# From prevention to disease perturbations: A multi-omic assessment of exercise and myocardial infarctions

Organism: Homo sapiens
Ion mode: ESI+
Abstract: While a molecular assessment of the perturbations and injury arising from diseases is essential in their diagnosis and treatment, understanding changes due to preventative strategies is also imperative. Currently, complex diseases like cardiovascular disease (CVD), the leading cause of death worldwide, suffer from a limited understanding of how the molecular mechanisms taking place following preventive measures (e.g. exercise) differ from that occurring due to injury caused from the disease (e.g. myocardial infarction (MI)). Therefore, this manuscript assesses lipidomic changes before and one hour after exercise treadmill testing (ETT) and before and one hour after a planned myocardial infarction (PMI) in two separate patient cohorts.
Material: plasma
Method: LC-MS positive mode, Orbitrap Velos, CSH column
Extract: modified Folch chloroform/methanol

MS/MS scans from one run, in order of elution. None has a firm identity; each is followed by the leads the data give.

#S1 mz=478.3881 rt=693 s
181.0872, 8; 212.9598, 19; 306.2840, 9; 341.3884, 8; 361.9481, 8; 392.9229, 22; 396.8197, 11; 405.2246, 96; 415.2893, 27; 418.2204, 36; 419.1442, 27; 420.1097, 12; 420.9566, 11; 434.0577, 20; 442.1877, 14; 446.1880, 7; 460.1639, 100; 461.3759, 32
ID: Best ion formula, uncertain: C29H52NO4+. A better scan would help confirm this. Much of the strong signal is not assigned to this ion.

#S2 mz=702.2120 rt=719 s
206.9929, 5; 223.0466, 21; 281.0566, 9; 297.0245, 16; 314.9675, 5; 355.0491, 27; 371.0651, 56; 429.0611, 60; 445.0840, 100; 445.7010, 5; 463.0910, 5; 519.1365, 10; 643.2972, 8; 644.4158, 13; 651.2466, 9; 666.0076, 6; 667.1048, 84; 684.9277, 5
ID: Likely siloxane background ion. A better scan would help confirm this.

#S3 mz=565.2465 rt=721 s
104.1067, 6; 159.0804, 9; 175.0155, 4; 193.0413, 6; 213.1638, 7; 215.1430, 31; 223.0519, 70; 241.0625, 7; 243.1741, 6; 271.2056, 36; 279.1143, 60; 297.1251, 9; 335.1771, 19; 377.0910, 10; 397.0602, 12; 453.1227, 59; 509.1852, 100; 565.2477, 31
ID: Best ion formula, uncertain: C29H43O7P2+.
Peak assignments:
159.0804 C11H11O+
213.1638 C16H21+
215.1430 C15H19O+
223.0519 C11H12O3P+
241.0625 C11H14O4P+
243.1741 C17H23O+
271.2056 C19H27O+
279.1143 C15H20O3P+
297.1251 C15H22O4P+
335.1771 C19H28O3P+
377.0910 C15H23O7P2+
397.0602 C17H19O7P2+
453.1227 C21H27O7P2+
509.1852 C25H35O7P2+ loss of C4H8
565.2477 C29H43O7P2+ (precursor)

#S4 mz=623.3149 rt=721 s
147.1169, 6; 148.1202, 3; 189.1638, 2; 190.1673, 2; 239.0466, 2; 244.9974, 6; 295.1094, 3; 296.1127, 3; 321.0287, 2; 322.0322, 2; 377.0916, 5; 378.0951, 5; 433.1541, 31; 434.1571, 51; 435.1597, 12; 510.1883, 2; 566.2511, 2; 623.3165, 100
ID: Best ion formula, uncertain: C33H51O7P2+. What was isolated is the M+2 isotope of that ion.

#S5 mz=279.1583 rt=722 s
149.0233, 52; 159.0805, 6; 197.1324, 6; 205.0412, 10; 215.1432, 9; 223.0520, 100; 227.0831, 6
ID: Ion C16H23O4+, likely [M+H]+ of C16H22O4; structure open.

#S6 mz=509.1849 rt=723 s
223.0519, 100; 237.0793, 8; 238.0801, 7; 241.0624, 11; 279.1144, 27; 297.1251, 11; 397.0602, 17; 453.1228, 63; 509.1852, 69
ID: Likely metal adduct ion.

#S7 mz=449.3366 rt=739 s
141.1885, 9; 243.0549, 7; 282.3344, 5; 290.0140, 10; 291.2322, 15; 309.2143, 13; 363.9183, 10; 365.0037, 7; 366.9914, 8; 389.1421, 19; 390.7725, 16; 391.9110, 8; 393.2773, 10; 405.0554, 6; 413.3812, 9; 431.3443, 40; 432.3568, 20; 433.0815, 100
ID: Best ion formula, uncertain: C26H45N2O4+. A better scan would help confirm this. Much of the strong signal is not assigned to this ion.

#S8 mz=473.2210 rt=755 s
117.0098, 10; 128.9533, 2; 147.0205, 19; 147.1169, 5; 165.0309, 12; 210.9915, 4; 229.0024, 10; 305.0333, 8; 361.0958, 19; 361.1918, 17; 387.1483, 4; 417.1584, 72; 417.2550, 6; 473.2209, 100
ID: Losses from the precursor: C4H8 to 417.1584. Fragments with one fitting formula: 147.1169 C11H15+. Candidate ion formulas, none certain: C23H39O6P2+ (score 0.25, explains 88%). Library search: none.

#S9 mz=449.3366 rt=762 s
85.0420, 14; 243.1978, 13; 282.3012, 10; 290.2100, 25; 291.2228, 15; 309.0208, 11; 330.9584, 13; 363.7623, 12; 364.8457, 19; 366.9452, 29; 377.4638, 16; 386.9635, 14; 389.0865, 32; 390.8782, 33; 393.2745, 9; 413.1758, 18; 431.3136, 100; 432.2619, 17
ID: Best ion formula, uncertain: C26H45N2O4+. A better scan would help confirm this. Much of the strong signal is not assigned to this ion.

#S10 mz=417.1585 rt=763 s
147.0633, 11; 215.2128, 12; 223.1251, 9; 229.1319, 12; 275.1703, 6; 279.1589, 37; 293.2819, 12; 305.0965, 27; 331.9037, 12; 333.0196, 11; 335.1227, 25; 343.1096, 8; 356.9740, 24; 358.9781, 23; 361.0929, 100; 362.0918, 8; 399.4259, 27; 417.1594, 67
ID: Best ion formula, uncertain: C19H31O6P2+. A better scan would help confirm this.

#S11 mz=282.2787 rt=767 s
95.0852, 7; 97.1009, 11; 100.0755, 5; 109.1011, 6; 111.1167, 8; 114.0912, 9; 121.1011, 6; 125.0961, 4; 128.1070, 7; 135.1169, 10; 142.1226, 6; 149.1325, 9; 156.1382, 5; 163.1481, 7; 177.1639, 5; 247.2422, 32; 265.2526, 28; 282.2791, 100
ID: Tentatively the lipid FA 18:1 amide (C18H35NO, [M+H]+).
Peak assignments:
95.0852 C7H11+
97.1009 C7H13+
100.0755 C5H10NO+
109.1011 C8H13+
111.1167 C8H15+
114.0912 C6H12NO+
121.1011 C9H13+
125.0961 C8H13O+
128.1070 C7H14NO+
135.1169 C10H15+
142.1226 C8H16NO+
149.1325 C11H17+
156.1382 C9H18NO+
247.2422 C18H31+ loss of H2O + NH3
265.2526 C18H33O+ loss of NH3
282.2791 C18H36NO+ (precursor)

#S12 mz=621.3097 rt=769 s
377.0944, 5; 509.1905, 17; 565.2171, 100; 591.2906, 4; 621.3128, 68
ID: Composition C33H51O7P2+; not identified further. A better scan would help confirm this. Much of the strong signal is not assigned to this ion.

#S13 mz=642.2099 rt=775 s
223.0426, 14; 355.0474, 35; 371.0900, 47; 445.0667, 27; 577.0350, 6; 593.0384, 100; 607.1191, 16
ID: Likely siloxane background ion. A better scan would help confirm this.

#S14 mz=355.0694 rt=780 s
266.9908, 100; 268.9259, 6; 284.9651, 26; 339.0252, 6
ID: Likely siloxane background ion. A better scan would help confirm this.

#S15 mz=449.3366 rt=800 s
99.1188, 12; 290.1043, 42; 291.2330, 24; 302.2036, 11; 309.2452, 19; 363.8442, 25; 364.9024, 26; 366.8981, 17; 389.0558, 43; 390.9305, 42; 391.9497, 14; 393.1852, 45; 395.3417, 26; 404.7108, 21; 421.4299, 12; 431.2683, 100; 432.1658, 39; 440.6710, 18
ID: Best ion formula, uncertain: C26H45N2O4+. A better scan would help confirm this. Much of the strong signal is not assigned to this ion.

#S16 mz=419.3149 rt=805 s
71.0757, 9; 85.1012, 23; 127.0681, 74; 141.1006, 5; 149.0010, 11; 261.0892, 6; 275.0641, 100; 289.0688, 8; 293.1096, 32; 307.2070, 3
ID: Composition C26H43O4+; not identified further. A better scan would help confirm this. Much of the strong signal is not assigned to this ion.

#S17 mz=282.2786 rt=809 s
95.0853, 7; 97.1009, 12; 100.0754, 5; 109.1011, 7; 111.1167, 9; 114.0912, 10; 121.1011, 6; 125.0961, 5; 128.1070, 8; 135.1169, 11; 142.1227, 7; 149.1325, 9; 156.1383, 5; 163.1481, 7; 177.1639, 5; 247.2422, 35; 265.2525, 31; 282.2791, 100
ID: Tentatively the lipid FA 18:1 amide (C18H35NO, [M+H]+).
Peak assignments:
95.0853 C7H11+
97.1009 C7H13+
100.0754 C5H10NO+
109.1011 C8H13+
111.1167 C8H15+
114.0912 C6H12NO+
121.1011 C9H13+
125.0961 C8H13O+
128.1070 C7H14NO+
135.1169 C10H15+
142.1227 C8H16NO+
149.1325 C11H17+
156.1383 C9H18NO+
247.2422 C18H31+ loss of H2O + NH3
265.2525 C18H33O+ loss of NH3
282.2791 C18H36NO+ (precursor)

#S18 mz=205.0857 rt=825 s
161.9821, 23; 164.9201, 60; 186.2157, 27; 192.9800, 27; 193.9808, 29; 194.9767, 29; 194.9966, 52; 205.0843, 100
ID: Best ion formula, uncertain: C12H13O3+. A better scan would help confirm this.

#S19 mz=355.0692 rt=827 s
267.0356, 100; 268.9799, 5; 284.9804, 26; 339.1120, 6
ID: Likely siloxane background ion. A better scan would help confirm this.

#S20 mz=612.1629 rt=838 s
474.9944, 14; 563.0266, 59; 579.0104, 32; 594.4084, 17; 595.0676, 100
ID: Likely siloxane background ion. A better scan would help confirm this.

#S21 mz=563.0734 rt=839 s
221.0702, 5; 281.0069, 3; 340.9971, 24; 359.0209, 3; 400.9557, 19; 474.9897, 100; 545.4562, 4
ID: Likely inorganic or metal-containing ion. A better scan would help confirm this.

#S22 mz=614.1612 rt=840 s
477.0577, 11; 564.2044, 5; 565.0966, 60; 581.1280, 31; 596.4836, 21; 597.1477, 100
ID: Likely siloxane background ion. A better scan would help confirm this.

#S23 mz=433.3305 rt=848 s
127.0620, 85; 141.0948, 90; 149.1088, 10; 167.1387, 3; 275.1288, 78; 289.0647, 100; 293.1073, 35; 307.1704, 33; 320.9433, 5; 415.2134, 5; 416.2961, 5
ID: Best ion formula, uncertain: C27H45O4+. A better scan would help confirm this. Much of the strong signal is not assigned to this ion.

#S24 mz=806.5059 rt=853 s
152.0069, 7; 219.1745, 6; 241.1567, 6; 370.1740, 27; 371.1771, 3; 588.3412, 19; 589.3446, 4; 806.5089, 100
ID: Tentatively CC(C)Cc1cc(Cn2c(=O)n(Cc3cc(CC(C)C)c(O)c(C(C)(C)C)c3)c(=O)n(Cc3cc(CC(C)C)c(O)c(C(C)(C)C)c3)c2=O)cc(C(C)(C)C)c1O or a related isomer (C48H69N3O6, [M+Na]+). Likely class: Benzene and substituted derivatives.
Ranked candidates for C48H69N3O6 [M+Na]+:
0.30 Irganox 3114, CC(C)(C)c1cc(Cn2c(=O)n(Cc3cc(C(C)(C)C)c(O)c(C(C)(C)C)c3)c(=O)n(Cc3cc(C(C)(C)C)c(O)c(C(C)(C)C)c3)c2=O)cc(C(C)(C)C)c1O
0.03 CC(C)Cc1cc(Cn2c(=O)n(Cc3cc(CC(C)C)c(O)c(C(C)(C)C)c3)c(=O)n(Cc3cc(CC(C)C)c(O)c(C(C)(C)C)c3)c2=O)cc(C(C)(C)C)c1O
0.67 other
Peak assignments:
152.0069 C3H3N3NaO3+
219.1745 C15H23O+
241.1567 C15H22NaO+
370.1740 C18H25N3NaO4+
806.5089 C48H69N3NaO6+ (precursor)

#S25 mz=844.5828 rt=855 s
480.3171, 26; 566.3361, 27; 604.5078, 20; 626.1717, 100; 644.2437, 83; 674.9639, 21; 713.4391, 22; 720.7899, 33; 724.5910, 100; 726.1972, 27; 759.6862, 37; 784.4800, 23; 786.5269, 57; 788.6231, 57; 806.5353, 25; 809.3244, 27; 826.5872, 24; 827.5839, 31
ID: Best ion formula, uncertain: C49H83NO8P+. A better scan would help confirm this.
